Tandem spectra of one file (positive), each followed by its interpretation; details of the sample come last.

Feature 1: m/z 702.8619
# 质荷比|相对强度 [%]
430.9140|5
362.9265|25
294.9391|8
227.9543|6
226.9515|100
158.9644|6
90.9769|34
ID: Likely salt cluster ion: C7H14O21P2Na9+. A better scan would help confirm this. It comes off at 1314 s.

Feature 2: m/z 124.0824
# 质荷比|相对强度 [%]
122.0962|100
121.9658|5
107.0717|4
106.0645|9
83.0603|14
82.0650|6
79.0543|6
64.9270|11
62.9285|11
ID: No formula scored well. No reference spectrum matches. It comes off at 1340 s.

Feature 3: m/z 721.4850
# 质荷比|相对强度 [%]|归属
721.4859|100|C39H70NaO10+ precursor
493.2765|6|C25H42NaO8+
226.9514|5|
ID: Ion formula probably C39H70NaO10+. A better scan would help confirm this. It comes off at 1332 s.

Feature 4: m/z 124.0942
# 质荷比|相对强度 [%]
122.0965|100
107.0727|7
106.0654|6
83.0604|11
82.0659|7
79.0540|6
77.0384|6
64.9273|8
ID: No formula scored well. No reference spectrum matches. It comes off at 1316 s.

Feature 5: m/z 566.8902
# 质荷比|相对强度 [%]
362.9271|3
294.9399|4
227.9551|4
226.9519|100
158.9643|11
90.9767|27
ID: Likely inorganic or metal-containing ion. It comes off at 1315 s.

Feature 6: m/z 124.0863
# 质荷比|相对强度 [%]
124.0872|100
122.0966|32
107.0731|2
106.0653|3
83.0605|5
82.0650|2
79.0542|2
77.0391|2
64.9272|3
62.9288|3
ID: Ion formula probably C6H10N3+. A better scan would help confirm this. It comes off at 1318 s.

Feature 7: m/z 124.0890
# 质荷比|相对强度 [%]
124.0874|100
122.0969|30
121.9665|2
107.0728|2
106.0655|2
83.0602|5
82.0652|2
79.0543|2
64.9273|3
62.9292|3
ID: Small ions: 79.0543 C6H7+. No formula scored well. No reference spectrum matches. It comes off at 1326 s.

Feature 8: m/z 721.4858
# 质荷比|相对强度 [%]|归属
721.4860|100|C39H70NaO10+ precursor
493.2757|5|C25H42NaO8+
226.9506|3|
ID: Ion formula probably C39H70NaO10+. A better scan would help confirm this. It comes off at 1334 s.

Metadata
Organism or sample type: Pseudo-nitzschia multistriata
Instrument: Bruker Daltonics maXis series
Medium: artificial sea water
Material: cell pellet endo-metabolites
Study: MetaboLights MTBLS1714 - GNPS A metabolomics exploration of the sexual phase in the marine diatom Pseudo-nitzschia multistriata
